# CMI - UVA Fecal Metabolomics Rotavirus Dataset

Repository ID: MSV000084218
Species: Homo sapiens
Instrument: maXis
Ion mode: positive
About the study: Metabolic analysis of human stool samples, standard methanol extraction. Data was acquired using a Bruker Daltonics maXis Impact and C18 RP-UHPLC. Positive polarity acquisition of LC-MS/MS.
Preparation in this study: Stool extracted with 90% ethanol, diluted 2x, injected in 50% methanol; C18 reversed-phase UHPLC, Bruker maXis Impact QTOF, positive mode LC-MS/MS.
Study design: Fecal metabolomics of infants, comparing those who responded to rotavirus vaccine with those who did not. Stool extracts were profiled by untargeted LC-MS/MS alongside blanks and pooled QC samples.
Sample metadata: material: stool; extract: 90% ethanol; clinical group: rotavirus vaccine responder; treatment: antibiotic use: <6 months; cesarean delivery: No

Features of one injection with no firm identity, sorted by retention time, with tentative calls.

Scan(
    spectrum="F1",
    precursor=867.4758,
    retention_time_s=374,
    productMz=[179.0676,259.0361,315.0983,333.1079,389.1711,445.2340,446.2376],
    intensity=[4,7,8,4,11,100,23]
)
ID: Best ion formula, uncertain: C40H78NaO14P2+.
Peak formulas, by exact mass: 179.0676 C8H12NaO3+ | 333.1079 C12H23NaO7P+

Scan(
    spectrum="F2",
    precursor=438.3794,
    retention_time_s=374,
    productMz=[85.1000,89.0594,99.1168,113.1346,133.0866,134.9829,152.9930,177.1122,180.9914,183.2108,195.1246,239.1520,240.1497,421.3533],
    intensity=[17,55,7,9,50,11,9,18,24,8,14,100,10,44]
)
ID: Likely formula C23H48O6 ([M+NH4]+, ion C23H52NO6+). Class: Organooxygen compounds.
Chance of each structure for C23H48O6 [M+NH4]+: 2-[2-[2-[2-(2-tridecoxyethoxy)ethoxy]ethoxy]ethoxy]ethanol, CCCCCCCCCCCCCOCCOCCOCCOCCOCCO: 0.30 | none of these: 0.70
Peak formulas, by exact mass: 99.1168 C7H15+ | 183.2108 C13H27+ | 421.3533 C23H49O6+

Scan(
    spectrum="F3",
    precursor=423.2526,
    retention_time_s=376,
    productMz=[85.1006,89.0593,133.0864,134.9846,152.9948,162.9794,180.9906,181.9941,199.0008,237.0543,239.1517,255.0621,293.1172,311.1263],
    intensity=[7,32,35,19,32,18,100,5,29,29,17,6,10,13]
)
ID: [M+H]+ of C20H39O7P; best candidate, uncertain: dibutyl 2-dibutoxyphosphorylbutanedioate, CCCCOC(=O)CC(C(=O)OCCCC)P(=O)(OCCCC)OCCCC.
Chance of each structure for C20H39O7P [M+H]+: dibutyl 2-dibutoxyphosphorylbutanedioate, CCCCOC(=O)CC(C(=O)OCCCC)P(=O)(OCCCC)OCCCC: 0.53 | none of these: 0.47
Peak formulas, by exact mass: 85.1006 C6H13+ | 89.0593 C4H9O2+ | 133.0864 C6H13O3+ | 134.9846 C3H4O4P+ | 152.9948 C3H6O5P+ | 162.9794 C4H4O5P+ | 180.9906 C4H6O6P+ | 199.0008 C4H8O7P+ | 255.0621 C8H16O7P+ | 311.1263 C12H24O7P+

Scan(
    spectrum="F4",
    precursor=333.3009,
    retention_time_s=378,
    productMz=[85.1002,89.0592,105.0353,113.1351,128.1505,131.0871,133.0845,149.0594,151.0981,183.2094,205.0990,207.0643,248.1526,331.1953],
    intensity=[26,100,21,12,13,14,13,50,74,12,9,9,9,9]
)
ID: Likely formula C19H40O4 ([M+H]+, ion C19H41O4+).

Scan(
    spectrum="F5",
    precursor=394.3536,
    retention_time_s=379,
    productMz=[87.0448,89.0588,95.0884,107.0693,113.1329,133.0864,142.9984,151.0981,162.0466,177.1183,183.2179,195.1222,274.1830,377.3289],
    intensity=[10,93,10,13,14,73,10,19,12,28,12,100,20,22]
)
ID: Best ion formula, uncertain: C21H48NO5+.

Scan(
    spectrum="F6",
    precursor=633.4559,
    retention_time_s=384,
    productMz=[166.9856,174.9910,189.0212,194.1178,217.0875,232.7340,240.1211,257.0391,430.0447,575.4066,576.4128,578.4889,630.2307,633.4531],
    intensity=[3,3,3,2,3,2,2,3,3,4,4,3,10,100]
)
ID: Best ion formula, uncertain: C32H66NaO10+. Another ion of the same compound would help confirm this.

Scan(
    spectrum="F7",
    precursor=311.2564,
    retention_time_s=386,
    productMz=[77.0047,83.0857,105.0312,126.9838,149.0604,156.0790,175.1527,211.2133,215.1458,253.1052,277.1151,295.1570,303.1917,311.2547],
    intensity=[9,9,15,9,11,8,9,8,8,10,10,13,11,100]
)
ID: Best ion formula, uncertain: C17H36NaO3+. Another ion of the same compound would help confirm this.

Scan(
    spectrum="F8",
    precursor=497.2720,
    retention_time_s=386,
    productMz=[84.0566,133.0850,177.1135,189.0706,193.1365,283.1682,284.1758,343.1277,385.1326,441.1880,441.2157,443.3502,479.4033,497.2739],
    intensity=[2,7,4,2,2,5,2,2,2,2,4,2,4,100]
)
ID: Best ion formula, uncertain: C24H42NaO9+. Another ion of the same compound would help confirm this.

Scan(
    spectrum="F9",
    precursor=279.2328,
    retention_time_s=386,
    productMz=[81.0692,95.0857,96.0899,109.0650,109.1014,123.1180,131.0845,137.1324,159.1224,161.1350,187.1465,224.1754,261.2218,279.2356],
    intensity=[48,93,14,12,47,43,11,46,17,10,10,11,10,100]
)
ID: Losses from the precursor: H2O to 261.2218. By mass alone: 137.1324 C10H17+, 109.1014 C8H13+, 109.0650 C7H9O+, 95.0857 C7H11+.

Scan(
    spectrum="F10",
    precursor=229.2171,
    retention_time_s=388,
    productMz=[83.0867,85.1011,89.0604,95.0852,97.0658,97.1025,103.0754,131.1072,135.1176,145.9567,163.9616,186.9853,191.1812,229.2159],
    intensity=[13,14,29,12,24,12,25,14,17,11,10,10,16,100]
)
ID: Composition C14H29O2+; not identified further.

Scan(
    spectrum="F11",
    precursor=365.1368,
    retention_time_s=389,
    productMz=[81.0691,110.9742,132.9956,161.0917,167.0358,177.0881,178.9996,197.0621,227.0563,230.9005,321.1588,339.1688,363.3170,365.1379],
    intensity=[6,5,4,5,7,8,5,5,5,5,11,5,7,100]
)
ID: Best ion formula, uncertain: C20H22NaO5+. This scan alone may not settle the call.

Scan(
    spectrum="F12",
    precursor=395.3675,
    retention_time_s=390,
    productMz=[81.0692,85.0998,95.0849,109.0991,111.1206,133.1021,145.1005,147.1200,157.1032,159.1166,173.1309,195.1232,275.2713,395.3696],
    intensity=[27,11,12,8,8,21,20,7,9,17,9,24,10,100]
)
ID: Composition C29H47+; not identified further. This scan alone may not settle the call.

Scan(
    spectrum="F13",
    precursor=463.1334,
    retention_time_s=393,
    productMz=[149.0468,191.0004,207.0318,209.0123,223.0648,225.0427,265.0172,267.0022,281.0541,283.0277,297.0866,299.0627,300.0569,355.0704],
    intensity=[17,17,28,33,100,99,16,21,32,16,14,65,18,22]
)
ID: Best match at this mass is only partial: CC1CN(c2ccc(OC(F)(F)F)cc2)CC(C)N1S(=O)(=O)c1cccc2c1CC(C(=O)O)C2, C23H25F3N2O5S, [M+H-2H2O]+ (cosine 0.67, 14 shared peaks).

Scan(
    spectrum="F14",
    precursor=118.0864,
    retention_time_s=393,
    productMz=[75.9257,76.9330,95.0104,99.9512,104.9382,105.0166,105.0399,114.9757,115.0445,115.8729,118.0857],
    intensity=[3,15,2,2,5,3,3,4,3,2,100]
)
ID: Best ion formula, uncertain: C5H12NO2+.

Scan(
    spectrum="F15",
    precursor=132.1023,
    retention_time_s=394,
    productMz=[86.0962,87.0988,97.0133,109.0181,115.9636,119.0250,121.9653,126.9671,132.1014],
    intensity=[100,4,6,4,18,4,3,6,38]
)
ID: Tentatively Leucine, CC(C)CC(N)C(=O)O or a related isomer (C6H13NO2, [M+H]+). Class: Carboxylic acids and derivatives.
Chance of each structure for C6H13NO2 [M+H]+: Leucine, CC(C)CC(N)C(=O)O: 0.52 | Isoleucine, CCC(C)C(N)C(=O)O: 0.07 | none of these: 0.41
Peak formulas, by exact mass: 86.0962 C5H12N+ | 132.1014 C6H14NO2+ (precursor)

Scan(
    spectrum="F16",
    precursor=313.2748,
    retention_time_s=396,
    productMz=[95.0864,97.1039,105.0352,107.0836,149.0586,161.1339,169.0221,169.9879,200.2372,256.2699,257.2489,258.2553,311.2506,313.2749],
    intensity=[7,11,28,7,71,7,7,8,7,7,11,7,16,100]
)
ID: Best ion formula, uncertain: C19H37O3+.

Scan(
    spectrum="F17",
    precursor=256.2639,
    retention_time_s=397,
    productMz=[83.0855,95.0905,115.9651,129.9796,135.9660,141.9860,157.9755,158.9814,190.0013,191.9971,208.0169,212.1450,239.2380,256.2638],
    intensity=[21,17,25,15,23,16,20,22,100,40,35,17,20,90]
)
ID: Best ion formula, uncertain: C16H34NO+. Much of the strong signal is not assigned to this ion.

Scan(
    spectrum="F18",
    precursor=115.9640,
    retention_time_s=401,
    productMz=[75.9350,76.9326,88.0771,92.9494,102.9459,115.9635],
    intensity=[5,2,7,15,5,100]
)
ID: Likely inorganic or metal-containing ion.

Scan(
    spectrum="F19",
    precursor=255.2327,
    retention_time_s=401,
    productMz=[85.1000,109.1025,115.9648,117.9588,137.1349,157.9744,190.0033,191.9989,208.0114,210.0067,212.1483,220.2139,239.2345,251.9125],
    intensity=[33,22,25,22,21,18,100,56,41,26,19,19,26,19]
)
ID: Best ion formula, uncertain: C16H31O2+. Much of the strong signal is not assigned to this ion.

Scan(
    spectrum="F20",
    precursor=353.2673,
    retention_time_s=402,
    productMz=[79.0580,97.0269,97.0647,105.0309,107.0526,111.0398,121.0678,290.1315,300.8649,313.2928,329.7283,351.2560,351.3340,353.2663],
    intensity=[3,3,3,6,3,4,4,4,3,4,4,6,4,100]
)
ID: Composition C19H38NaO4+; not identified further. Another ion of the same compound would help confirm this.

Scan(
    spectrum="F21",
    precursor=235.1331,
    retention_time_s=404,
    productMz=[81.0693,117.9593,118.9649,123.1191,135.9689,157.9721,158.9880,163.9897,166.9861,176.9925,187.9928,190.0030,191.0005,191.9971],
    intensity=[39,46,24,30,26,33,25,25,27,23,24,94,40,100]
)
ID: Best ion formula, uncertain: C14H19O3+. This scan alone may not settle the call. Much of the strong signal is not assigned to this ion.

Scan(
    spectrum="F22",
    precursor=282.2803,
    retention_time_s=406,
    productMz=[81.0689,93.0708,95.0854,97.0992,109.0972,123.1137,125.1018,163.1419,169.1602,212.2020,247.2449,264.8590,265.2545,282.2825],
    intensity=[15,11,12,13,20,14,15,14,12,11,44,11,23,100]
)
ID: Losses from the precursor: NH3 to 265.2545. By mass alone: 95.0854 C7H11+.

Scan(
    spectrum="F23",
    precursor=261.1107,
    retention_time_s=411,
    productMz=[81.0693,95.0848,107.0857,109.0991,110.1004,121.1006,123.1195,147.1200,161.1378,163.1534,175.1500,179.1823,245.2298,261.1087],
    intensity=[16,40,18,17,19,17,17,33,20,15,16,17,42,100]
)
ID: Best ion formula, uncertain: C13H18NaO4+.

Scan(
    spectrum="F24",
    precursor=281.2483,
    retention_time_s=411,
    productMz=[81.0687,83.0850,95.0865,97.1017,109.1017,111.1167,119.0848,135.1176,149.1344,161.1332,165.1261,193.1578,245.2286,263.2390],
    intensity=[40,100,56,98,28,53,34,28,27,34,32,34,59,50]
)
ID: Composition C18H33O2+; not identified further. This scan alone may not settle the call.
Peak formulas, by exact mass: 83.0850 C6H11+ | 95.0865 C7H11+ | 97.1017 C7H13+ | 109.1017 C8H13+ | 111.1167 C8H15+ | 119.0848 C9H11+ | 135.1176 C10H15+

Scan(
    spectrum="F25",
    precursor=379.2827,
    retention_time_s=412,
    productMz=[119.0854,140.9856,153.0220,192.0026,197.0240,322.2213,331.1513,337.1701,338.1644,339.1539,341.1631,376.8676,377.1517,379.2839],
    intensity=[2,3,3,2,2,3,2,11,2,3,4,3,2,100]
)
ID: Composition C21H40NaO4+; not identified further. Another ion of the same compound would help confirm this.

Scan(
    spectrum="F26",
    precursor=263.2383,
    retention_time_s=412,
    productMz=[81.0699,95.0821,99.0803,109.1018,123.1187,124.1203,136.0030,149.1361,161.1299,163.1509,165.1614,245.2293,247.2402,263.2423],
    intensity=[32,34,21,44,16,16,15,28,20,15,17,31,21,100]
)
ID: By mass alone: 109.1018 C8H13+, 81.0699 C6H9+.

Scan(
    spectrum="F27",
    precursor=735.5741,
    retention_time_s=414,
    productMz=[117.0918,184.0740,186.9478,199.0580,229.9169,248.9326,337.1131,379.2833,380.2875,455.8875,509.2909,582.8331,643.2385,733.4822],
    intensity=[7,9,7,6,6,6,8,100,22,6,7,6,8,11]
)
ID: Probably MG 18:1, C21H40O4, as [2M+Na]+. Another ion of the same compound would help confirm this.
Peak formulas, by exact mass: 117.0918 C6H13O2+ | 186.9478 C3NaO8+ | 199.0580 C7H12NaO5+

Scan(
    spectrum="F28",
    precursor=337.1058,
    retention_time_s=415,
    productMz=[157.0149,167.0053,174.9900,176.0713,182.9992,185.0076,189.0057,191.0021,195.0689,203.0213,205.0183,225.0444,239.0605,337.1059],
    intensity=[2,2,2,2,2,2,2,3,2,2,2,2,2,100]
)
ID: Best ion formula, uncertain: C18H18NaO5+. This scan alone may not settle the call.

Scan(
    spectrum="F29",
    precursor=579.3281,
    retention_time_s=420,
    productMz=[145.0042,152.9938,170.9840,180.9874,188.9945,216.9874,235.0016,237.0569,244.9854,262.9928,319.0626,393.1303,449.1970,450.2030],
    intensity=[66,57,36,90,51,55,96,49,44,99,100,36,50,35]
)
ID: Best ion formula, uncertain: C28H52O10P+. This scan alone may not settle the call.
